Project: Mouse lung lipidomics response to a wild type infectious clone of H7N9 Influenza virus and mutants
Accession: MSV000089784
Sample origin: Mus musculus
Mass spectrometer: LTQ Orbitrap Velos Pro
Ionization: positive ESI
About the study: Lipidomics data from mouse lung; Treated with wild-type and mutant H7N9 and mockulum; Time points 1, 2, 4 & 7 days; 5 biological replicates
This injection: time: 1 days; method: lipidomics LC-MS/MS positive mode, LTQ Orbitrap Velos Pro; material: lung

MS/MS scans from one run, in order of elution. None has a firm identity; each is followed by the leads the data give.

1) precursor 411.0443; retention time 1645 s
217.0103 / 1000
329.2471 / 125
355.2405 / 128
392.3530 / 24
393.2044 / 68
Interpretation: Reads as inorganic or metal-containing ion. This scan alone may not settle the call.

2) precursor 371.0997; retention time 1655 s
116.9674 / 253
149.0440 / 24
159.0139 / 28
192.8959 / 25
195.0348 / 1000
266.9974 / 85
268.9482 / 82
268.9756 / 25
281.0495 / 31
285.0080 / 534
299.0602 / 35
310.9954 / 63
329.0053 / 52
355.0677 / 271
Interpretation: Reads as siloxane background ion.

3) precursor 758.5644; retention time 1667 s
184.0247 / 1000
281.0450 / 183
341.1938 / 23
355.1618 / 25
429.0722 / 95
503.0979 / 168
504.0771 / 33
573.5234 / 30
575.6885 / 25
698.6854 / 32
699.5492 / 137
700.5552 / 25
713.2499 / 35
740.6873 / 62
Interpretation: Ion formula probably C42H81NO8P+. This scan alone may not settle the call.

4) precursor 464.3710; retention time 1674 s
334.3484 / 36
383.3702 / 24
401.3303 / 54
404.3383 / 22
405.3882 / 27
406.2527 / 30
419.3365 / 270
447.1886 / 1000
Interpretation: Ion formula probably C28H50NO4+. This scan alone may not settle the call. Much of the strong signal is not assigned to this ion.

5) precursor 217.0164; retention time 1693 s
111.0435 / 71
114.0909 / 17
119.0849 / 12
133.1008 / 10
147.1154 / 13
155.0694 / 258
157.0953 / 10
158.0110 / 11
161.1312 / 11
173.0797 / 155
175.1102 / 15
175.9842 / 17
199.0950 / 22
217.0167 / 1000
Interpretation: Fragments with one fitting formula: 111.0435 C6H7O2+.

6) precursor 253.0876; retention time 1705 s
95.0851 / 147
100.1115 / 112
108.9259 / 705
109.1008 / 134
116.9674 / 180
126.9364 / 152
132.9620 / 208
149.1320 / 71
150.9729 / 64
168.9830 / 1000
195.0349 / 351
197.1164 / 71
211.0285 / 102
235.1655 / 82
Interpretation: Fragments with one fitting formula: 149.1320 C11H17+, 109.1008 C8H13+, 95.0851 C7H11+.

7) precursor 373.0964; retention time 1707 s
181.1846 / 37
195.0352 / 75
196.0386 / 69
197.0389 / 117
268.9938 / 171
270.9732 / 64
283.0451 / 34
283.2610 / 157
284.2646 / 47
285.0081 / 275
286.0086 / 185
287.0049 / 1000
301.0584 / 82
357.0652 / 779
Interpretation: Formula candidates: C13H17N4O9+ (score 0.12, explains 38%).

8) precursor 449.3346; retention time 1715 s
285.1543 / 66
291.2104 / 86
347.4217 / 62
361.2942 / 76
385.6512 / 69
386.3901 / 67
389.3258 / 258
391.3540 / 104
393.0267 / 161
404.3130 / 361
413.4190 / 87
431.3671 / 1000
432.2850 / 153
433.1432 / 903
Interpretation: Ion formula probably C26H45N2O4+. This scan alone may not settle the call. Much of the strong signal is not assigned to this ion.

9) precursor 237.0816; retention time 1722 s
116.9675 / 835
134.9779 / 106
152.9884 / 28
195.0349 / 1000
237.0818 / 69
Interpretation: Probably not a sample metabolite as such: calcium adduct ion, CaC8H21O3S+.

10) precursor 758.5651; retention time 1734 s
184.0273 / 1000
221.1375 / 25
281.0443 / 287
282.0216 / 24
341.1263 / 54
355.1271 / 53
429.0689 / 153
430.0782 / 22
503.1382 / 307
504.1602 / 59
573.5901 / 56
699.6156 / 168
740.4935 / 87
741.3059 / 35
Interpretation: Ion formula probably C42H81NO8P+. Class: Glycerophospholipids.
Peaks:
- 184.0273 = C8H9O3P+•

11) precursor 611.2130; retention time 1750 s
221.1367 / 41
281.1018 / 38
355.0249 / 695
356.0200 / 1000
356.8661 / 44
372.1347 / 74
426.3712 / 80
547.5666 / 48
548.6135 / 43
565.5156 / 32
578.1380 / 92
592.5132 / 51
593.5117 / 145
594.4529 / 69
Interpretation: Reads as siloxane background ion. This scan alone may not settle the call.

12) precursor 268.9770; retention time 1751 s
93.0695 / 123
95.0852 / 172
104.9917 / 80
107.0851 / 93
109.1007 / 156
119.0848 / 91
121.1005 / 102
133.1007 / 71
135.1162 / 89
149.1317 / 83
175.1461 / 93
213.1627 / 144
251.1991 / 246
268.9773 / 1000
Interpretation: No annotation.

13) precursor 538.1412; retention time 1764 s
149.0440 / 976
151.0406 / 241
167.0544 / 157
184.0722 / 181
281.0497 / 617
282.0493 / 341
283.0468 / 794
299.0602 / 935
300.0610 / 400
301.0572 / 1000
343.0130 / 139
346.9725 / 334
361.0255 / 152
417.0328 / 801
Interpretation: Not annotated.

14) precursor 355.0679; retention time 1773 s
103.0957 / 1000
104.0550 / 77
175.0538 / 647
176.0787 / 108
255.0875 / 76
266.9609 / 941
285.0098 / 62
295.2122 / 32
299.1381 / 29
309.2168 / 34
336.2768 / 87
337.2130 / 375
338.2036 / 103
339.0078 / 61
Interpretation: Reads as siloxane background ion. This scan alone may not settle the call.

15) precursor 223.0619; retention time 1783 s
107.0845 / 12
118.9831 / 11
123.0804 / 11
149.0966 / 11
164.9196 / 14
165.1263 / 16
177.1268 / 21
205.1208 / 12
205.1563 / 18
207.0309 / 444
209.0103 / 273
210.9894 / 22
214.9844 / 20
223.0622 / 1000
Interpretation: Reads as siloxane background ion.

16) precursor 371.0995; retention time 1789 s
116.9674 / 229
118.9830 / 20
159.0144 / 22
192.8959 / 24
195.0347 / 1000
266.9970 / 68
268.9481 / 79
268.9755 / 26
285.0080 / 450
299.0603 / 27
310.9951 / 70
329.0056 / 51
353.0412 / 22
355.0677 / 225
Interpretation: Reads as siloxane background ion.

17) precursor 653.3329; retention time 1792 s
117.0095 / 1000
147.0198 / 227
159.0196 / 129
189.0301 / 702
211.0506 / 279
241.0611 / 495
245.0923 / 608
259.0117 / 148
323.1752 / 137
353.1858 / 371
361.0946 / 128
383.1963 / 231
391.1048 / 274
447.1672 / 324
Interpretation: Ion formula probably C34H55O8P2+.
Peaks:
- 447.1672 = C20H33O7P2+
- 391.1048 = C16H25O7P2+
- 383.1963 = C20H32O5P+
- 361.0946 = C15H23O6P2+
- 353.1858 = C19H30O4P+
- 323.1752 = C18H28O3P+
- 259.0117 = C6H13O7P2+
- 245.0923 = C11H18O4P+
- 241.0611 = C11H14O4P+
- 211.0506 = C10H12O3P+
- 189.0301 = C7H10O4P+
- 159.0196 = C6H8O3P+
- 147.0198 = C5H8O3P+

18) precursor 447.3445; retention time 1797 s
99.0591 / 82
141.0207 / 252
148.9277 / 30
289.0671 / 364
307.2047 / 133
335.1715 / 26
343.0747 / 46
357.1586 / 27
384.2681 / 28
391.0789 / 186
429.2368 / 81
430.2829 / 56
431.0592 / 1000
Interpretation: Ion formula probably C28H47O4+. This ion alone may not settle the call. Much of the strong signal is not assigned to this ion.

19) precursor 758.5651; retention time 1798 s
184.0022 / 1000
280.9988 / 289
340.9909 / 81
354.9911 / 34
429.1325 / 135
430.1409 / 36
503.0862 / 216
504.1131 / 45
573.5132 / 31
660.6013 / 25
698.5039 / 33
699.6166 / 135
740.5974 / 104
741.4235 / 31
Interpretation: Likely the lipid PC 34:2 (C42H80NO8P, [M+H]+).

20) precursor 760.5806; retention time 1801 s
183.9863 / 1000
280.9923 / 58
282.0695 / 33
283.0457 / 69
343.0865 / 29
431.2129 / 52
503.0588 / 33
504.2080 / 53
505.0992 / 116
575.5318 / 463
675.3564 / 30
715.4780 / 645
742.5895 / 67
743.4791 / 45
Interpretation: Ion formula probably C42H83NO8P+.

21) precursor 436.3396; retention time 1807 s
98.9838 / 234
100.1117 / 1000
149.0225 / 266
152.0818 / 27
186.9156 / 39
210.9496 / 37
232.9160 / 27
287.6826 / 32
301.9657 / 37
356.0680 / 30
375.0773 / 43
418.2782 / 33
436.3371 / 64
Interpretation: Formula candidates: C26H46NO4+ (score 0.68, explains 46%). Top candidate: [M+H]+ of C26H45NO4. If C26H46NO4+: assigned ions: 149.0225 C8H5O3+, 100.1117 C6H14N+.

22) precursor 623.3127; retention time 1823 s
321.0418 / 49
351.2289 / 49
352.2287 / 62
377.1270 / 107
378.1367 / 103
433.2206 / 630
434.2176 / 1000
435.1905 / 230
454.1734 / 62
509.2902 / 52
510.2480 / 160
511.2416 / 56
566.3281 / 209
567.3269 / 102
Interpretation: Ion formula probably C33H51O7P2+. What was isolated is the M+2 isotope of that ion.

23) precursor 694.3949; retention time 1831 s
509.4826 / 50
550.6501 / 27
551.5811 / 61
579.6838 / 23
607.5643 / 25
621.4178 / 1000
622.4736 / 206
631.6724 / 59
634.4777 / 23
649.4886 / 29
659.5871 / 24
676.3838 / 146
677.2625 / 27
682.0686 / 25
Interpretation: Neutral losses: H2O to 676.3838. Formula candidates: C37H60NO9S+ (score 0.19, explains 33%).

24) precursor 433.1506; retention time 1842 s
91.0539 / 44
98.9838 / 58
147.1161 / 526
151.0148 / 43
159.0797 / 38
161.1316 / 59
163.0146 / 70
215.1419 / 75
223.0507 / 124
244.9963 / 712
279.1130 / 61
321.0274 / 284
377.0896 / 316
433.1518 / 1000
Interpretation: Neutral losses: C4H8 to 377.0896. Fragments with one fitting formula: 161.1316 C12H17+, 147.1161 C11H15+, 91.0539 C7H7+. Formula candidates: C19H31O7P2+ (score 0.24, explains 100%).

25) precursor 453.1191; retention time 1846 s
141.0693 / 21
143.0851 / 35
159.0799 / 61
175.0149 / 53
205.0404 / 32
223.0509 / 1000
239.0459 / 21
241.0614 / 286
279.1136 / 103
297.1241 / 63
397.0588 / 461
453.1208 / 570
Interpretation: Neutral losses: C4H8 to 397.0588. Formula candidates: C21H27O7P2+ (score 0.35, explains 100%).

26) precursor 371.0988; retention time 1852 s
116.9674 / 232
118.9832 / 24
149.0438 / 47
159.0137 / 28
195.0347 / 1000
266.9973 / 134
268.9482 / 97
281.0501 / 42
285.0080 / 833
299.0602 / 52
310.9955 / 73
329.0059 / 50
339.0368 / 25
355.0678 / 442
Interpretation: Reads as siloxane background ion.

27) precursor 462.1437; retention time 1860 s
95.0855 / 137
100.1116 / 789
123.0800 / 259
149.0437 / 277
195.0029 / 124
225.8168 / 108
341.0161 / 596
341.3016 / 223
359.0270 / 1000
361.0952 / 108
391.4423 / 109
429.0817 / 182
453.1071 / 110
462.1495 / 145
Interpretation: Reads as siloxane background ion.

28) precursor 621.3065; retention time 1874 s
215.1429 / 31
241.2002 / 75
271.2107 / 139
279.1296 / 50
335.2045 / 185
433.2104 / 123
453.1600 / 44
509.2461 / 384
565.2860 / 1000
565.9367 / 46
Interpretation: Ion formula C33H51O7P2+; adduct and structure open. This scan alone may not settle the call.

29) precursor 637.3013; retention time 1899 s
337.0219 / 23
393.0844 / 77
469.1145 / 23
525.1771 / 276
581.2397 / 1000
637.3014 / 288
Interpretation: Neutral losses: C4H8 to 581.2397. Formula candidates: C29H49O15+ (score 0.85, explains 100%). Top candidate: [M+H]+ of C29H48O15. If C29H49O15+: assigned ions: 581.2397 C25H41O15+, 525.1771 C21H33O15+, 393.0844 C11H21O15+.
